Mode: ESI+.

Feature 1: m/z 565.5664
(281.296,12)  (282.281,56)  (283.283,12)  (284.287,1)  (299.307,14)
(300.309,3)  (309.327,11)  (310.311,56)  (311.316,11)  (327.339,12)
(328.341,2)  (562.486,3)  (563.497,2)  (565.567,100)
The ion is C36H73N2O2+. A better scan would help confirm this. tR 9.2 min.

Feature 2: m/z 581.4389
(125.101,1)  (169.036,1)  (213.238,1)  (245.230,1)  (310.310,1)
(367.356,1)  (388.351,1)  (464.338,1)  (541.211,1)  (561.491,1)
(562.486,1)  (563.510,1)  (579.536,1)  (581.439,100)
The ion is C32H62NaO7+. Another ion of the same compound would help confirm this. tR 9.2 min.

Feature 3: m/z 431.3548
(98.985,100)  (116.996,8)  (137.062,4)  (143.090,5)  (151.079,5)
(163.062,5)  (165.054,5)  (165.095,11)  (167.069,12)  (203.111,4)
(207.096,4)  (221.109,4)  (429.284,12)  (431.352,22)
Best ion formula, uncertain: C28H47O3+. A better scan would help confirm this. Some main peaks are unassigned, so the spectrum may be mixed. tR 9.2 min.

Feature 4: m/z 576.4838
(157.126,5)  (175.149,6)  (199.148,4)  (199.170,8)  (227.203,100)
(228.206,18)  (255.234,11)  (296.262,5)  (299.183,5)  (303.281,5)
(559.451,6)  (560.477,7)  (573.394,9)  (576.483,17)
Best ion formula, uncertain: C32H66NO7+. Another ion of the same compound would help confirm this. tR 9.2 min.

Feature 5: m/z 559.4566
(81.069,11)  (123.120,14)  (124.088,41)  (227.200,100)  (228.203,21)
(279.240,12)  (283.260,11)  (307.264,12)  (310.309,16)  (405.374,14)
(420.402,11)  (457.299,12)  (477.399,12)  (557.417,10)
Best ion formula, uncertain: C32H63O7+. tR 9.2 min.
Chance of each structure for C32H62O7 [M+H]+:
CCCCCCCCCCCC(=O)OCCOCCOCCOCCOC(=O)CCCCCCCCCCC 0.20
not listed 0.80

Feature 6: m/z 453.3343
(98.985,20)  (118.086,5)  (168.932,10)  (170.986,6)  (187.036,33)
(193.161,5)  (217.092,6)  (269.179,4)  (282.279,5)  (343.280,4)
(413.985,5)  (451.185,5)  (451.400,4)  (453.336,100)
Best ion formula, uncertain: C30H45O3+. A better scan would help confirm this. tR 9.2 min.

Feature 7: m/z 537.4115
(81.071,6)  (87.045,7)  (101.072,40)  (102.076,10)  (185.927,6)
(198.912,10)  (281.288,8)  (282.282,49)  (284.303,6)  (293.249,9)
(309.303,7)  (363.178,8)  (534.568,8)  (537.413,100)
Best ion formula, uncertain: C30H58NaO6+. Another ion of the same compound would help confirm this. tR 9.3 min.

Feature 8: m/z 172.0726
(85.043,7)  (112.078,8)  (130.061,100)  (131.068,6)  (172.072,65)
Mass differences fit C2H2O to 130.061. C6H10N3O3+; most likely C6H9N3O3 as [M+H]+. No structure assigned. A better scan would help confirm this. tR 9.4 min.

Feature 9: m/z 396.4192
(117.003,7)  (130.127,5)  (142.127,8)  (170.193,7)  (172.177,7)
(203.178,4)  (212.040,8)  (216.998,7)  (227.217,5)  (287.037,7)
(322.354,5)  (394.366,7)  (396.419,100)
Best ion formula, uncertain: C26H54NO+. A better scan would help confirm this. tR 9.4 min.

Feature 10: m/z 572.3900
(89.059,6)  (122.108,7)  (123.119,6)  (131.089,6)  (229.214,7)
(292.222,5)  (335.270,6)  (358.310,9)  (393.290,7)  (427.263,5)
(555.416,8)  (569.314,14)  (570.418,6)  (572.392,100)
By mass alone: 89.059 C4H9O2+. Possible markers: 89.059 (polyethylene glycol unit). tR 9.5 min.

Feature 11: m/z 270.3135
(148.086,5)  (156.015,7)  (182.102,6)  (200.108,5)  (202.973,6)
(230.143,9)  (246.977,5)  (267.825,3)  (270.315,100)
Best ion formula, uncertain: C18H40N+. A better scan would help confirm this. tR 9.5 min.

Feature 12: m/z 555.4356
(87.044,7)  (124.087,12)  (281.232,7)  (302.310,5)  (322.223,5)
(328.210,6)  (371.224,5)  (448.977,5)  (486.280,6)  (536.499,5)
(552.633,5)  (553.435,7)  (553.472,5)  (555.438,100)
By mass alone: 87.044 C4H7O2+. tR 9.6 min.

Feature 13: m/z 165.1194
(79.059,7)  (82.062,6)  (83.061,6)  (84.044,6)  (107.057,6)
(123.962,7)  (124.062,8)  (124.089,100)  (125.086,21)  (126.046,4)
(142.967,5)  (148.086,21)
No confident match or formula. tR 9.6 min.

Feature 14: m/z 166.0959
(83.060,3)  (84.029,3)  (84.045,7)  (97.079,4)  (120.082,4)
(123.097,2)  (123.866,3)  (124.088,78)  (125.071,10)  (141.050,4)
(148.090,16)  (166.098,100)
C8H12N3O+; most likely C8H11N3O as [M+H]+. No structure assigned. tR 9.6 min.

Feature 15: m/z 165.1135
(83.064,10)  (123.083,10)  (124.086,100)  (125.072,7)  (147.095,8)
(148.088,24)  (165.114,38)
The ion is C8H13N4+. A better scan would help confirm this. tR 9.6 min.

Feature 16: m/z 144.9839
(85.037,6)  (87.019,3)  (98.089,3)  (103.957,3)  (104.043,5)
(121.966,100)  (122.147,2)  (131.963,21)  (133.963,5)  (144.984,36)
Best ion formula, uncertain: C5H2N2NaS+. A better scan would help confirm this. Some main peaks are unassigned, so the spectrum may be mixed. tR 9.7 min.

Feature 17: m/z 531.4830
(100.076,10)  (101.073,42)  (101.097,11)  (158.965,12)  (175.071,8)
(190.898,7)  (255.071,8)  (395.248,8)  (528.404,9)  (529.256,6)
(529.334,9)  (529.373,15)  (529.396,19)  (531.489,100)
Best ion formula, uncertain: C32H64N2NaO2+. Another ion of the same compound would help confirm this. tR 9.7 min.

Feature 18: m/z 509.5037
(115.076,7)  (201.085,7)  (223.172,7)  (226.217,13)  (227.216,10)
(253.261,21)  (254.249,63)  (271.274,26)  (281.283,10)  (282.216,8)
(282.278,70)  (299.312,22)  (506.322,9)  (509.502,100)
Fragment formulas: 282.278 C18H36NO+, 254.249 C16H32NO+. Best ion formula, uncertain: C32H65N2O2+. Class: Fatty Acyls. tR 9.7 min.
Chance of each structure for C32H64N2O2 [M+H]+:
N-[2-(tetradecanoylamino)ethyl]hexadecanamide, CCCCCCCCCCCCCCCC(=O)NCCNC(=O)CCCCCCCCCCCCC 0.12
N-[4-(tetradecanoylamino)butyl]tetradecanamide, CCCCCCCCCCCCCC(=O)NCCCCNC(=O)CCCCCCCCCCCCC 0.05
not listed 0.83

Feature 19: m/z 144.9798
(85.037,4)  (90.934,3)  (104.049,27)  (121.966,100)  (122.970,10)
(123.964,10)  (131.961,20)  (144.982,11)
Likely inorganic or metal-containing ion. tR 9.8 min.

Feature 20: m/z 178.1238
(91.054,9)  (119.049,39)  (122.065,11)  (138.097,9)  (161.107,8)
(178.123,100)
Mass differences fit C3H9N to 119.049. The ion is C11H16NO+. A better scan would help confirm this. tR 9.8 min.

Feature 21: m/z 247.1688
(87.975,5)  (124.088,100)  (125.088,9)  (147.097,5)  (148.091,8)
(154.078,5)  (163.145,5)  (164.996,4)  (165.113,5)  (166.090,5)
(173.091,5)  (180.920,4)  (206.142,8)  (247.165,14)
The ion is C16H23O2+. A better scan would help confirm this. tR 9.9 min.

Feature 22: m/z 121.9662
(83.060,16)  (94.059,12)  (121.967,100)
Likely inorganic or metal-containing ion. A better scan would help confirm this. tR 9.9 min.

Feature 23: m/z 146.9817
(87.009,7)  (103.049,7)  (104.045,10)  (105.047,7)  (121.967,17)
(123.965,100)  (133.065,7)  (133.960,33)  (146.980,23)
Likely inorganic or metal-containing ion. tR 9.9 min.

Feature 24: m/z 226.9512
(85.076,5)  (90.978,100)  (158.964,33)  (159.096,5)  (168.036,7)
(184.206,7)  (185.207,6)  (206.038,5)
Likely salt cluster ion: C3H3O6Na4+. tR 10.0 min.

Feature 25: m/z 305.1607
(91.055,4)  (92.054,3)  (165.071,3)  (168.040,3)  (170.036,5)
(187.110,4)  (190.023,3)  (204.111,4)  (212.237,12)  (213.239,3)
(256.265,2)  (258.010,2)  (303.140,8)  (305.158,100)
By mass alone: 168.040 C6H6N3O3+, 91.055 C7H7+. Possible markers: 91.055 (benzyl or tropylium). tR 10.1 min.

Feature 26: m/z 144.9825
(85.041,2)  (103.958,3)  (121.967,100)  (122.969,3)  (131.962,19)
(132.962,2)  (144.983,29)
Likely inorganic or metal-containing ion. tR 10.1 min.

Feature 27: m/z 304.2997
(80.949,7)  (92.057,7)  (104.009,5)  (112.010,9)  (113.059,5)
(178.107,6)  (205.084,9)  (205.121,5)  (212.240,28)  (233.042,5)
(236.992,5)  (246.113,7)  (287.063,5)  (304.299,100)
Best ion formula, uncertain: C21H38N+. tR 10.1 min.

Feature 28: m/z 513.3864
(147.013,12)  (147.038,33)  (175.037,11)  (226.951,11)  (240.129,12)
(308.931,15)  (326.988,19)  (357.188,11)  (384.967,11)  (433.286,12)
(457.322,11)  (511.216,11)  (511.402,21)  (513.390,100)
Mass differences fit C4H8 to 457.322. tR 10.1 min.

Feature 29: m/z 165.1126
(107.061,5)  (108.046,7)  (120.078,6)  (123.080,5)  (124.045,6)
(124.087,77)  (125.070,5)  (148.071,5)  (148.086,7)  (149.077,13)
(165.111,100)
Formula candidates: C8H13N4+ (score 0.71, explains 36%). Under C8H13N4+: peaks explained: 148.086 C8H10N3+, 124.087 C6H10N3+. tR 10.1 min.

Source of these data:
Sample origin: Homo sapiens
MS platform: maXis impact HD
Sample: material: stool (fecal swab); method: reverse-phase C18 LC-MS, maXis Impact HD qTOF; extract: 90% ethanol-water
Project: American Gut Phase 1 - Metabolomics
